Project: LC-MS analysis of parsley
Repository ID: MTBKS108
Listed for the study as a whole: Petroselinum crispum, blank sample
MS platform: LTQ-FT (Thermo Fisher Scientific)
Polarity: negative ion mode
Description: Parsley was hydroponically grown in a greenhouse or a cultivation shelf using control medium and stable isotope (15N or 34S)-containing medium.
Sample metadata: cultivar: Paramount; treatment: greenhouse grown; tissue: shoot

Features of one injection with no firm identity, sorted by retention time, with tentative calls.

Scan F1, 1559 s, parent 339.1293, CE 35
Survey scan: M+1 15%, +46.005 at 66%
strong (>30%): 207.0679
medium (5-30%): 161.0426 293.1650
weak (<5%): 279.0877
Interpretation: Tentative composition C13H23O10-. Another ion of the same compound would help confirm this.

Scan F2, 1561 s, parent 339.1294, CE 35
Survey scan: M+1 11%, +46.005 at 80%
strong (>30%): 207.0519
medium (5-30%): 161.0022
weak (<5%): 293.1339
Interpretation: Tentative composition C13H23O10-. Another ion of the same compound would help confirm this. Estimated probability 0.85.
Fragment ions: 207.0519: C7H11O7-

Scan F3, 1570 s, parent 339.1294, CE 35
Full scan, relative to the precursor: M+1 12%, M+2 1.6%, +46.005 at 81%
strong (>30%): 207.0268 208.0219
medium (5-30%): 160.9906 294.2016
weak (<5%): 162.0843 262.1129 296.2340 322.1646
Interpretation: Tentative composition C13H23O10-. Another ion of the same compound would help confirm this. Estimated probability 0.82.

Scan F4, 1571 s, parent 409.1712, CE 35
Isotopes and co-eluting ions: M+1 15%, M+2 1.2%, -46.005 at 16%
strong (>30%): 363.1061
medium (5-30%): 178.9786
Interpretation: Ion formula C17H29O11-; adduct and structure open. A better scan would help confirm this. Much of the strong signal is not assigned to this ion.

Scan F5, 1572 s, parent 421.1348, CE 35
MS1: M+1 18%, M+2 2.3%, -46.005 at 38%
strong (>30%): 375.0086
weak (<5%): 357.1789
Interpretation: Ion formula C17H25O12-; adduct and structure open. A better scan would help confirm this. Much of the strong signal is not assigned to this ion.

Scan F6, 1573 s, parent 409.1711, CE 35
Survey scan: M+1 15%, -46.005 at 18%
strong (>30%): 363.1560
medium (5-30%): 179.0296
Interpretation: Ion formula C17H29O11-; adduct and structure open. A better scan would help confirm this. Much of the strong signal is not assigned to this ion.

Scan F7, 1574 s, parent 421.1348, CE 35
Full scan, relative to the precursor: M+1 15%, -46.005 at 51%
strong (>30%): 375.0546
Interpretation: Tentative composition C17H25O12-. Much of the strong signal is not assigned to this ion.

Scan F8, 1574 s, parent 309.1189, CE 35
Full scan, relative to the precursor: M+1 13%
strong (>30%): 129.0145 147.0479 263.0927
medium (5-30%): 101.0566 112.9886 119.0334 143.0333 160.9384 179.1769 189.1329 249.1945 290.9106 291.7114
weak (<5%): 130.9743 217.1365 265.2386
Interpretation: Tentative composition C12H21O9-. A better scan would help confirm this. Much of the strong signal is not assigned to this ion.

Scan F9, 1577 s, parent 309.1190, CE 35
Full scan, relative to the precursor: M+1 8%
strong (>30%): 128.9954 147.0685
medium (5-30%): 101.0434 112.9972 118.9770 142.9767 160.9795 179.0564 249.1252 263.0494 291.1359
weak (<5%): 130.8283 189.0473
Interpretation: Tentative composition C12H21O9-. A better scan would help confirm this. Much of the strong signal is not assigned to this ion.

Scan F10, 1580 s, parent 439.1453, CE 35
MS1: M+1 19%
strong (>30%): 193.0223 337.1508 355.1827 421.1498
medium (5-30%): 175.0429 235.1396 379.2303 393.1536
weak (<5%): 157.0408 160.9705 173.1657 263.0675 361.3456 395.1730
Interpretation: Tentative composition C17H27O13-. A better scan would help confirm this. Much of the strong signal is not assigned to this ion.

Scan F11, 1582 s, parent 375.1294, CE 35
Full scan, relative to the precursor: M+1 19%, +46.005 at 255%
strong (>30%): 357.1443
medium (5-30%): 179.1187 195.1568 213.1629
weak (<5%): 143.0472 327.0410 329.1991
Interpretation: Ion formula C16H23O10-; adduct and structure open. Another ion of the same compound would help confirm this. Much of the strong signal is not assigned to this ion.

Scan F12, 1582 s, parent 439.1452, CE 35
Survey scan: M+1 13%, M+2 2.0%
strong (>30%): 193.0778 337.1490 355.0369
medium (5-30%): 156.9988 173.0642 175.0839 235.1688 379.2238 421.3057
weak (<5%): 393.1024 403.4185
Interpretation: Tentative composition C17H27O13-. A better scan would help confirm this. Much of the strong signal is not assigned to this ion.

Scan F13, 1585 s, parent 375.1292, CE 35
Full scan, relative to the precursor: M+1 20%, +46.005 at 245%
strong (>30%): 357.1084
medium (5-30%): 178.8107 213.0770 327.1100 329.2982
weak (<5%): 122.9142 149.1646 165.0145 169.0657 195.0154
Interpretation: Ion formula C16H23O10-; adduct and structure open. Another ion of the same compound would help confirm this. Much of the strong signal is not assigned to this ion.

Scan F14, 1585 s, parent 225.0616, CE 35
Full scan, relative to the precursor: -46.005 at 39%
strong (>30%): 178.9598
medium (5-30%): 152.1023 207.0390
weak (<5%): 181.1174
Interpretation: Tentative composition C7H13O8-. A better scan would help confirm this. Much of the strong signal is not assigned to this ion.

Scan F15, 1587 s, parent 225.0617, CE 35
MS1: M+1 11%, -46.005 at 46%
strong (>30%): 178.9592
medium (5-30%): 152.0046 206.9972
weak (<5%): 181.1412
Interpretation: Tentative composition C7H13O8-. A better scan would help confirm this. Much of the strong signal is not assigned to this ion.
